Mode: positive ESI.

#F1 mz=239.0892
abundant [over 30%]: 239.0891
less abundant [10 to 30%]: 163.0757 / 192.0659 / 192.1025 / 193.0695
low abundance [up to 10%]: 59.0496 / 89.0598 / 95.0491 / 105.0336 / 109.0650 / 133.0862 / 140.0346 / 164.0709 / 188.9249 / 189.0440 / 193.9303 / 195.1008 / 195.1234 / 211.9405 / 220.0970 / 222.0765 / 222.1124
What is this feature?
Fragments with one fitting formula: 133.0862 C6H13O3+, 109.0650 C7H9O+, 95.0491 C6H7O+, 89.0598 C4H9O2+, 59.0496 C3H7O+. Commonly read as 133.0862 (polyethylene glycol unit), 89.0598 (polyethylene glycol unit), though other structures fit. Retention time: 0.7 min.

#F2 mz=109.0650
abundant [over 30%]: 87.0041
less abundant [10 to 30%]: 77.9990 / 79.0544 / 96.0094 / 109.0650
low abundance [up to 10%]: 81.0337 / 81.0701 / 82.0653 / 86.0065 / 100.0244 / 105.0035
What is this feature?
The ion is C7H9O+. This ion alone may not settle the call. Much of the strong signal is not assigned to this ion. Retention time: 0.8 min.

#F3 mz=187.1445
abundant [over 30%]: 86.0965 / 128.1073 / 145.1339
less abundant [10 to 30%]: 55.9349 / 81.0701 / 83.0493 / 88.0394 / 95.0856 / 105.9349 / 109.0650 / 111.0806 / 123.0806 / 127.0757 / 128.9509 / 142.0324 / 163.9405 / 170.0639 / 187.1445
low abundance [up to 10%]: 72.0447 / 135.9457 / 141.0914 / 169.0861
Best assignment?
Likely N-(5-acetamidopentyl)acetamide, CC(=O)NCCCCCNC(C)=O (C9H18N2O2, [M+H]+). Retention time: 0.8 min.
Peak assignments: 187.1445: C9H19N2O2+ (precursor); 145.1339: C7H17N2O+ (loss of C2H2O); 141.0914: C8H13O2+ (loss of CH6N2); 128.1073: C7H14NO+ (piece *CCCCCNC(C)=O); 127.0757: C7H11O2+ (loss of C2H8N2); 123.0806: C8H11O+ (loss of CH8N2O); 111.0806: C7H11O+ (loss of C2H8N2O); 109.0650: C7H9O+ (loss of C2H10N2O); 95.0856: C7H11+ (loss of C2H8N2O2); 88.0394: C3H6NO2+ (loss of C6H13N); 86.0965: C5H12N+; 83.0493: C5H7O+; 81.0701: C6H9+; 72.0447: C3H6NO+
Chance of each structure for C9H18N2O2 [M+H]+: N-(5-acetamidopentyl)acetamide, CC(=O)NCCCCCNC(C)=O: 73%; other: 27%

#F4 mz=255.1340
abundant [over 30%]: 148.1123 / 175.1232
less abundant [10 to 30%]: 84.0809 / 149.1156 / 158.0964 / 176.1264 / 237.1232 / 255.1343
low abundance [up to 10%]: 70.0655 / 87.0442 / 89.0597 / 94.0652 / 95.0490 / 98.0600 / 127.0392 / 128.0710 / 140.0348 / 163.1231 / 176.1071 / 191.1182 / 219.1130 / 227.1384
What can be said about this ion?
[M+H]+ of C12H18N2O4; best candidate, uncertain: pyrraline, NC(CCCCn1c(C=O)ccc1CO)C(=O)O. Retention time: 0.8 min.
Peak assignments: 255.1343: C12H19N2O4+ (precursor); 237.1232: C12H17N2O3+ (loss of H2O); 227.1384: C11H19N2O3+ (loss of CO); 219.1130: C12H15N2O2+ (loss of 2 H2O); 191.1182: C11H15N2O+ (loss of CH2O2 + H2O); 176.1071: C11H14NO+ (loss of CH5NO3); 175.1232: C11H15N2+ (loss of CH4O4); 163.1231: C10H15N2+ (loss of C2H4O4); 158.0964: C11H12N+ (loss of CH7NO4); 148.1123: C10H14N+; 140.0348: C6H6NO3+; 128.0710: C6H10NO2+; 127.0392: C6H7O3+; 98.0600: C5H8NO+; 95.0490: C6H7O+; 94.0652: C6H8N+; 89.0597: C4H9O2+; 87.0442: C4H7O2+; 84.0809: C5H10N+; 70.0655: C4H8N+
Chance of each structure for C12H18N2O4 [M+H]+: pyrraline, NC(CCCCn1c(C=O)ccc1CO)C(=O)O: 53%; other: 47%

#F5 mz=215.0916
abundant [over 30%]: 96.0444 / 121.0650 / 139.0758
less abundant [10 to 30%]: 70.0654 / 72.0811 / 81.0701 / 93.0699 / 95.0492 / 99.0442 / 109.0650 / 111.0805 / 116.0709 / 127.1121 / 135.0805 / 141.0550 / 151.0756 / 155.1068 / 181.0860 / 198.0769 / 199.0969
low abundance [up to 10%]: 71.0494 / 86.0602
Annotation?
Precursor loses CH2O2 + H2O to 151.0756. Fragments with one fitting formula: 155.1068 C9H15O2+, 151.0756 C9H11O2+, 141.0550 C7H9O3+, 139.0758 C8H11O2+, 135.0805 C9H11O+, 127.1121 C8H15O+, 121.0650 C8H9O+, 111.0805 C7H11O+, 109.0650 C7H9O+, 99.0442 C5H7O2+, 96.0444 C5H6NO+, 95.0492 C6H7O+, 93.0699 C7H9+, 86.0602 C4H8NO+, 81.0701 C6H9+, 72.0811 C4H10N+, 71.0494 C4H7O+, 70.0654 C4H8N+. Commonly read as 70.0654 (proline immonium), though other structures fit. Retention time: 0.8 min.

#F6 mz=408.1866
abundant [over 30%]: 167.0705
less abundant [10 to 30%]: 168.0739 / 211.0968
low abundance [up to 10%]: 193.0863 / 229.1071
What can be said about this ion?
Tentatively COc1cc(CC(O)CO)cc(OC)c1OC1OC(CO)C(O)C(O)C1O or a related isomer (C17H26O10, [M+NH4]+). Retention time: 0.8 min.
Peak assignments: 229.1071: C11H17O5+; 211.0968: C11H15O4+; 193.0863: C11H13O3+; 167.0705: C9H11O3+
Chance of each structure for C17H26O10 [M+NH4]+: COc1cc(CC(O)CO)cc(OC)c1OC1OC(CO)C(O)C(O)C1O: 53%; Todatriol glucoside, COc1cc(CC(O)COC2OC(CO)C(O)C(O)C2O)cc(O)c1OC: 10%; COc1cc(CC(O)COC2OC(CO)C(O)C(O)C2O)cc(OC)c1O: 6%; other: 31%

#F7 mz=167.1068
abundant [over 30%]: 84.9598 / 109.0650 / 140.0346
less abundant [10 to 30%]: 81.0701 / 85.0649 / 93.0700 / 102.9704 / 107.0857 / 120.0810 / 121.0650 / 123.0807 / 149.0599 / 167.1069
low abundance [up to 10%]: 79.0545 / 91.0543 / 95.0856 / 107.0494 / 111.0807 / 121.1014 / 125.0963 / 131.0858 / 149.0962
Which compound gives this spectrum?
Precursor loses C2H6O to 121.0650, C2H4O2 to 107.0857. Fragments with one fitting formula: 149.0962 C10H13O+, 125.0963 C8H13O+, 123.0807 C8H11O+, 121.1014 C9H13+, 121.0650 C8H9O+, 120.0810 C8H10N+, 111.0807 C7H11O+, 109.0650 C7H9O+, 107.0857 C8H11+, 107.0494 C7H7O+, 95.0856 C7H11+, 93.0700 C7H9+, 91.0543 C7H7+, 85.0649 C5H9O+, 81.0701 C6H9+, 79.0545 C6H7+. Retention time: 0.8 min.

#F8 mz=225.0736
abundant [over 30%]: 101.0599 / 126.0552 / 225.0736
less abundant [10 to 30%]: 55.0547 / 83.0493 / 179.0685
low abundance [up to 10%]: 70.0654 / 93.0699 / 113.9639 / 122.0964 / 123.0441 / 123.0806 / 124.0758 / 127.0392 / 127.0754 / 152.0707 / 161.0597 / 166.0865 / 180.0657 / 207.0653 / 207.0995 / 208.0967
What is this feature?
Precursor loses CH2O2 to 179.0685. Fragments with one fitting formula: 152.0707 C8H10NO2+, 127.0754 C7H11O2+, 127.0392 C6H7O3+, 123.0806 C8H11O+, 101.0599 C5H9O2+, 93.0699 C7H9+, 83.0493 C5H7O+, 70.0654 C4H8N+, 55.0547 C4H7+. Retention time: 0.8 min.

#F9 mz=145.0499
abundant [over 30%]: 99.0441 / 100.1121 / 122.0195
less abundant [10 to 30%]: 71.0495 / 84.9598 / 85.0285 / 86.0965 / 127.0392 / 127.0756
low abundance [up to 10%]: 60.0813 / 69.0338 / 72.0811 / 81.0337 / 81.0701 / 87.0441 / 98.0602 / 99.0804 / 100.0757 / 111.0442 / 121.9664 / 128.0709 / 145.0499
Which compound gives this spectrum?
Precursor loses H2O to 127.0392, CH2O2 to 99.0441, C2H4O2 to 85.0285, C2H2O3 to 71.0495. Fragments with one fitting formula: 127.0392 C6H7O3+, 99.0441 C5H7O2+, 87.0441 C4H7O2+, 85.0285 C4H5O2+, 81.0337 C5H5O+, 71.0495 C4H7O+, 69.0338 C4H5O+. Commonly read as 85.0285 (the acylcarnitine marker), though other structures fit. Retention time: 0.8 min.

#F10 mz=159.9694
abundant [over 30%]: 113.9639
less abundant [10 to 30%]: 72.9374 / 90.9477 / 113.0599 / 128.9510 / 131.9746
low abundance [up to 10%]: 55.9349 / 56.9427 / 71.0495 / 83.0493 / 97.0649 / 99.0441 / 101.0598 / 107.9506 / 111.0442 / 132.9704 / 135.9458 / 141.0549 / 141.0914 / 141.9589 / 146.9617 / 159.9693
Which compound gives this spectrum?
Likely inorganic or metal-containing ion. Retention time: 0.8 min.

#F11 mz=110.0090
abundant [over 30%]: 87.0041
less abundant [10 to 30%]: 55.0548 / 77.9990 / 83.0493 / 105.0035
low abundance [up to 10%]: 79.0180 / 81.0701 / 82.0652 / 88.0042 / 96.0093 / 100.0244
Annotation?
Likely magnesium adduct ion: MgC3H4NO2+. Retention time: 0.8 min.

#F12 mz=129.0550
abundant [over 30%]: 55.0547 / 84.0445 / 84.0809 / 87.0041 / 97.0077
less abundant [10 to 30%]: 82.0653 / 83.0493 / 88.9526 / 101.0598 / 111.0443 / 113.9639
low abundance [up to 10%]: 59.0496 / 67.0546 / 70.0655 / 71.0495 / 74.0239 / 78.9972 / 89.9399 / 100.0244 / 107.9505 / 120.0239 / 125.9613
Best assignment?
Precursor loses H2O to 111.0443, CO to 101.0598, CH2O2 to 83.0493, C2H2O3 to 55.0547. Fragments with one fitting formula: 111.0443 C6H7O2+, 101.0598 C5H9O2+, 84.0445 C4H6NO+, 83.0493 C5H7O+, 74.0239 C2H4NO2+, 71.0495 C4H7O+, 67.0546 C5H7+, 59.0496 C3H7O+, 55.0547 C4H7+. Commonly read as 84.0445 (glutamate or glutamine fragment), though other structures fit. Retention time: 0.9 min.

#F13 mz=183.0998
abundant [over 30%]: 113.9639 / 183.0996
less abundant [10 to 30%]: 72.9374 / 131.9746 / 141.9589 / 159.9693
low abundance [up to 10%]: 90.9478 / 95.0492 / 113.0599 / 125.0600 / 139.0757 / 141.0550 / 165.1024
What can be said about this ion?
Likely inorganic or metal-containing ion. Retention time: 0.9 min.

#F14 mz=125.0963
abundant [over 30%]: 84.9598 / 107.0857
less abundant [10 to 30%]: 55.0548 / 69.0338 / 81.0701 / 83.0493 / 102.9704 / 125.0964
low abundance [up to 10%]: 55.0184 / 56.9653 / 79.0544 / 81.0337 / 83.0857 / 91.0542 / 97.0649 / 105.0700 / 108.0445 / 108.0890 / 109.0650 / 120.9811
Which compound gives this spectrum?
Ion C8H13O+, likely [M+H]+ of C8H12O; structure open. Retention time: 0.9 min.

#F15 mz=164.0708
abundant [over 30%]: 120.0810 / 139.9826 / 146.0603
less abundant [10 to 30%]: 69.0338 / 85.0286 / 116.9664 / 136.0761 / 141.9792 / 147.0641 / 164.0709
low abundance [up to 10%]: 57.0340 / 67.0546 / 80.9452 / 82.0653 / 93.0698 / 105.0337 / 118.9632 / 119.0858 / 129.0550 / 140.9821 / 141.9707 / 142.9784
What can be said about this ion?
Ion C9H10NO2+, likely [M+H]+ of C9H9NO2; structure open. Retention time: 0.9 min.
Peak assignments: 164.0709: C9H10NO2+ (precursor); 146.0603: C9H8NO+ (loss of H2O); 136.0761: C8H10NO+ (loss of CO); 120.0810: C8H10N+ (loss of CO2); 105.0337: C7H5O+ (loss of C2H5NO); 93.0698: C7H9+ (loss of C2HNO2); 85.0286: C4H5O2+ (loss of C5H5N); 82.0653: C5H8N+ (loss of C4H2O2); 69.0338: C4H5O+ (loss of C5H5NO); 67.0546: C5H7+ (loss of C4H3NO2); 57.0340: C3H5O+

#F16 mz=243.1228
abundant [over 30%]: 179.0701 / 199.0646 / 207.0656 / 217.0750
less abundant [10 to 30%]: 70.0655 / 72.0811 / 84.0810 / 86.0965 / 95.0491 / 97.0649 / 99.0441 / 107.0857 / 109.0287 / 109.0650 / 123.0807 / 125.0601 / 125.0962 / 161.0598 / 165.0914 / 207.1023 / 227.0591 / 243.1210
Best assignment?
Precursor loses 2 H2O to 207.1023, C6H10O4 to 97.0649. Fragments with one fitting formula: 165.0914 C10H13O2+, 125.0962 C8H13O+, 125.0601 C7H9O2+, 123.0807 C8H11O+, 109.0650 C7H9O+, 109.0287 C6H5O2+, 107.0857 C8H11+, 99.0441 C5H7O2+, 97.0649 C6H9O+, 95.0491 C6H7O+, 86.0965 C5H12N+, 84.0810 C5H10N+, 72.0811 C4H10N+, 70.0655 C4H8N+. Commonly read as 86.0965 (leucine or isoleucine immonium), 84.0810 (lysine or pipecolate immonium), 70.0655 (proline immonium), though other structures fit. Retention time: 0.9 min.

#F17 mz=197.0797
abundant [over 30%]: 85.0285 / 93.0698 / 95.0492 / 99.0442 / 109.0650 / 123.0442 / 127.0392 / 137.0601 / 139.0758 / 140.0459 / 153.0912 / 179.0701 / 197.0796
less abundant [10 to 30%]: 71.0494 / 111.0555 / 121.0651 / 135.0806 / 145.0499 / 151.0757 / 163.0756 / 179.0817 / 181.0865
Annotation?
Precursor loses H2O to 179.0701, CO2 to 153.0912. Fragments with one fitting formula: 153.0912 C9H13O2+, 151.0757 C9H11O2+, 145.0499 C6H9O4+, 140.0459 C5H6N3O2+, 139.0758 C8H11O2+, 137.0601 C8H9O2+, 135.0806 C9H11O+, 127.0392 C6H7O3+, 123.0442 C7H7O2+, 121.0651 C8H9O+, 109.0650 C7H9O+, 99.0442 C5H7O2+, 95.0492 C6H7O+, 93.0698 C7H9+, 85.0285 C4H5O2+, 71.0494 C4H7O+. Retention time: 0.9 min.

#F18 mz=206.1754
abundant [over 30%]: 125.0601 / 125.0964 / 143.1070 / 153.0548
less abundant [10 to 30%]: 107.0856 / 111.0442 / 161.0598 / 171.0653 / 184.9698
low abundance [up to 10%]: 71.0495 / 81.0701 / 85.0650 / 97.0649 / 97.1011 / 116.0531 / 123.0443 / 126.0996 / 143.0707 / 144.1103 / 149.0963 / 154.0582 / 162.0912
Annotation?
Ion C10H24NO3+, likely [M+NH4]+ of C10H20O3; structure open. Retention time: 0.9 min.
Peak assignments: 143.1070: C8H15O2+ (loss of C2H9NO); 125.0964: C8H13O+ (loss of C2H11NO2); 107.0856: C8H11+ (loss of C2H13NO3); 97.1011: C7H13+; 97.0649: C6H9O+; 85.0650: C5H9O+; 81.0701: C6H9+; 71.0495: C4H7O+

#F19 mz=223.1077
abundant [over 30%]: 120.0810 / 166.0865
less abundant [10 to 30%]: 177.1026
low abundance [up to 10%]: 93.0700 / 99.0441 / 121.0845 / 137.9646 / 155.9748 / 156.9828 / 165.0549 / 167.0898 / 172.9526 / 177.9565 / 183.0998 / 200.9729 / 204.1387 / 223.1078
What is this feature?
[M+H]+ of C11H14N2O3; probably Glycyl-phenylalanine, NCC(=O)NC(Cc1ccccc1)C(=O)O or a near isomer. Retention time: 0.9 min.
Peak assignments: 223.1078: C11H15N2O3+ (precursor); 177.1026: C10H13N2O+ (loss of CH2O2); 166.0865: C9H12NO2+ (loss of C2H3NO); 120.0810: C8H10N+; 99.0441: C5H7O2+
Chance of each structure for C11H14N2O3 [M+H]+: Glycyl-phenylalanine, NCC(=O)NC(Cc1ccccc1)C(=O)O: 87%; other: 13%

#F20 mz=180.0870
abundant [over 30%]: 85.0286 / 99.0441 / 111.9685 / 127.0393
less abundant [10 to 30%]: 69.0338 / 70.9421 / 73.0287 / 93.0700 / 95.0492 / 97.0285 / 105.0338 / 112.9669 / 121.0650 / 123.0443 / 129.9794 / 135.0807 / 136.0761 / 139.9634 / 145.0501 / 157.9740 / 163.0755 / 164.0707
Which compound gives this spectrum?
Ion C6H14NO5+, likely [M+NH4]+ of C6H10O5; structure open. Retention time: 0.9 min.

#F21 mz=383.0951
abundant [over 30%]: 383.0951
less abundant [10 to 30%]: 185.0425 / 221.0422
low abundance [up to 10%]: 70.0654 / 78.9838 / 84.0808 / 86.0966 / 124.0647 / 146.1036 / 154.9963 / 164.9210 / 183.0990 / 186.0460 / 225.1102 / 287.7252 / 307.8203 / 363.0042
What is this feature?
Ion C15H20NaO10+, likely [M+Na]+ of C15H20O10; structure open. A better scan would help confirm this. Retention time: 1.0 min.
Peak assignments: 383.0951: C15H20NaO10+ (precursor); 221.0422: C9H10NaO5+; 185.0425: C6H10NaO5+; 183.0990: C8H16NaO3+; 154.9963: C4H4NaO5+
Chance of each structure for C15H20O10 [M+Na]+: Benzoic acid + 1O, 2MeO, O-Hex, COc1cc(C(=O)OC2OC(CO)C(O)C(O)C2O)cc(OC)c1O: 8%; COc1cc(C(=O)OC2OC(CO)C(O)C(O)C2O)cc(O)c1OC: 5%; Glucosyringic acid, COc1cc(C(=O)O)cc(OC)c1OC1OC(CO)C(O)C(O)C1O: 4%; other: 83%

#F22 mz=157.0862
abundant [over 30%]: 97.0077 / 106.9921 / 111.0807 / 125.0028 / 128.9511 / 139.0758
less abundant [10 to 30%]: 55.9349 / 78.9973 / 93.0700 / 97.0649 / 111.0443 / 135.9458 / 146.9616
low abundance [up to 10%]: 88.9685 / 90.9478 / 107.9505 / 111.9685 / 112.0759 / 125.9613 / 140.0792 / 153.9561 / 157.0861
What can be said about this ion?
Ion C8H13O3+, likely [M+H]+ of C8H12O3; structure open. Much of the strong signal is not assigned to this ion. Retention time: 1.0 min.
